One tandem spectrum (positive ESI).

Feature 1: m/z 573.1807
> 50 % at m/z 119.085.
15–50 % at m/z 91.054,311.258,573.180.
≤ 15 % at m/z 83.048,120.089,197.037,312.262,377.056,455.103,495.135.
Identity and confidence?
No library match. No formula scored well. Low-mass fragments fit 119.085 C9H11+, 91.054 C7H7+. RT = 10.5 min

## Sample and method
Instrument: impact
Run type: blank
Project: Burkholderia trimethoprim LB
